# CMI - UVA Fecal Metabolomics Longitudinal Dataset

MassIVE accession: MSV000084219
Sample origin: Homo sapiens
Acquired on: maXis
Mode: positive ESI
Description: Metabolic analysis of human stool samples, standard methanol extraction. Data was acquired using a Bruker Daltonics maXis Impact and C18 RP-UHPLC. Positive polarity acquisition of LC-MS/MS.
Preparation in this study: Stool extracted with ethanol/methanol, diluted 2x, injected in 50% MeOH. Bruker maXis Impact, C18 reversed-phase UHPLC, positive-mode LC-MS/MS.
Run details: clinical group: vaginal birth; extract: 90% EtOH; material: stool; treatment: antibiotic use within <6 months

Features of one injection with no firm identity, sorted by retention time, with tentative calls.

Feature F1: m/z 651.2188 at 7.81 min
337.1041|100 = C18H18NaO5+; 338.1092|27; 108.0855|22; 115.0750|21 = C6H11O2+; 117.0933|16; 224.1716|15; 81.0311|13 = C3H6NaO+; 648.4142|13; 649.4295|13; 175.1328|12 = C9H19O3+; 87.0429|11; 425.3079|11; 291.2196|10; 137.1105|9
Tentative composition C36H36NaO10+. A better scan would help confirm this.

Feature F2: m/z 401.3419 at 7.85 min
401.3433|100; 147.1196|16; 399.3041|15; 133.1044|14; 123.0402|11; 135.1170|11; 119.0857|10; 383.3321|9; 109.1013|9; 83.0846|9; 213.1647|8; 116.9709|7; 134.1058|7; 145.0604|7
Composition C27H45O2+; not identified further.

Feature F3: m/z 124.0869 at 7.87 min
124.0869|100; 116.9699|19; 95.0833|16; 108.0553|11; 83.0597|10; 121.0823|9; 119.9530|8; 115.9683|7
Tentative composition C6H10N3+. A better scan would help confirm this.

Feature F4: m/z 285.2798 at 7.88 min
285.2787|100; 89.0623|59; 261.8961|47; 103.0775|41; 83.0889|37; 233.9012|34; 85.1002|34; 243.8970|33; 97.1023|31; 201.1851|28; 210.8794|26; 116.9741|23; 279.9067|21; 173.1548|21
Tentative composition C18H37O2+. A better scan would help confirm this. Some main peaks are unassigned, so the spectrum may be mixed.

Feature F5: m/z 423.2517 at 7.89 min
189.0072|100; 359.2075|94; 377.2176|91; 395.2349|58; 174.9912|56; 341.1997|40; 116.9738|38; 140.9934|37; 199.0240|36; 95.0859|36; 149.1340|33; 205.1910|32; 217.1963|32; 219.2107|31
Small ions: 95.0859 C7H11+. No formula scored well. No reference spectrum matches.

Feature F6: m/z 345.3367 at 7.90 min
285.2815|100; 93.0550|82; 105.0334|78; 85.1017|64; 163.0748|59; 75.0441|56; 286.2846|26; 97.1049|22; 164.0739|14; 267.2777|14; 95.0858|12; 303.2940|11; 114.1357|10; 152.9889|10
C21H45O3+; most likely C21H44O3 as [M+H]+. No structure assigned.

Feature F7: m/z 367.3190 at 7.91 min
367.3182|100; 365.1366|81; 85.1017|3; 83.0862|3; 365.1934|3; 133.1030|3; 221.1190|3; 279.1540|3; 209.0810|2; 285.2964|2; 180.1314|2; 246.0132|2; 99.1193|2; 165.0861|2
Tentative composition C21H44NaO3+. Another ion of the same compound would help confirm this.

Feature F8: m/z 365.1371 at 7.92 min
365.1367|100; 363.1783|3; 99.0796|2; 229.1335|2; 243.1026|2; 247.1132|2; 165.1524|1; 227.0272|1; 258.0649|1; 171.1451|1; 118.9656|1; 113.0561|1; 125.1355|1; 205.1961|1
Tentative composition C20H22NaO5+. A better scan would help confirm this.

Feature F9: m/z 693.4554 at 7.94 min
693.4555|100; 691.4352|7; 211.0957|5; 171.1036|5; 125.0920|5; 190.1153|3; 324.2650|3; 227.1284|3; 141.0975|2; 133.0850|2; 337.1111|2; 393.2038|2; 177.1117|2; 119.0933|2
Composition C37H66NaO10+; not identified further. A better scan would help confirm this.

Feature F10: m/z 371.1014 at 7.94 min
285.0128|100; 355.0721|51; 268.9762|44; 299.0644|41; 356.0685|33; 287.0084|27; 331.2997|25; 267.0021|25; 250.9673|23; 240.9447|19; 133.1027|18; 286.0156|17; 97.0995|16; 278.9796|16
No formula scored well. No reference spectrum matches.

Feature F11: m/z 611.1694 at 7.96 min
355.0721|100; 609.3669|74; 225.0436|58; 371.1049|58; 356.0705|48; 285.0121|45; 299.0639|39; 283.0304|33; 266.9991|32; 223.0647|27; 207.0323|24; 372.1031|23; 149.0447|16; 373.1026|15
Small ions: 149.0447 C5H9O5+. No formula scored well. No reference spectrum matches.

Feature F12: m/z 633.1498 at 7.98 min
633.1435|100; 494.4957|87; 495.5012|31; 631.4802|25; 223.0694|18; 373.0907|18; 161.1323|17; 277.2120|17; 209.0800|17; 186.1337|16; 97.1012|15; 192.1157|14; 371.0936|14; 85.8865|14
Small ions: 161.1323 C12H17+, 97.1012 C7H13+. No formula scored well. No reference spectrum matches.

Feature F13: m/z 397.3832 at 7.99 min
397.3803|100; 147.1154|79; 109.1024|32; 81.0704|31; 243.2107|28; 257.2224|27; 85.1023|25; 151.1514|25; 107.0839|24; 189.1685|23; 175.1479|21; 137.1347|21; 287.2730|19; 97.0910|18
Small ions: 81.0704 C6H9+. No formula scored well. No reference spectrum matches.

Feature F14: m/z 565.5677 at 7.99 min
310.3105|100 = C20H40NO+; 282.2805|95 = C18H36NO+; 565.5676|52 = C36H73N2O2+ (precursor); 327.3343|35; 309.3277|23 = C20H41N2+; 299.3083|18; 311.3146|17; 281.2978|15; 283.2875|12; 300.3136|9; 547.5574|9 = C36H71N2O+ loss of H2O; 563.4583|9; 95.0484|8 = C6H7O+; 284.2926|7
[M+H]+ of C36H72N2O2; probably N-[2-(hexadecanoylamino)ethyl]octadecanamide, CCCCCCCCCCCCCCCCCC(=O)NCCNC(=O)CCCCCCCCCCCCCCC or a near isomer. Class: Fatty Acyls. A better scan would help confirm this.
Candidates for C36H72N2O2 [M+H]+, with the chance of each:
  N-[2-(hexadecanoylamino)ethyl]octadecanamide, CCCCCCCCCCCCCCCCCC(=O)NCCNC(=O)CCCCCCCCCCCCCCC: 0.74
  other: 0.26

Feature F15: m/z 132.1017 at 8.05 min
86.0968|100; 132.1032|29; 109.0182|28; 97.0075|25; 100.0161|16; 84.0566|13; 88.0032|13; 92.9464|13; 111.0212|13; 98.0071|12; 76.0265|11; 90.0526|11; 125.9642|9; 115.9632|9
Composition C6H14NO2+; not identified further. A better scan would help confirm this.
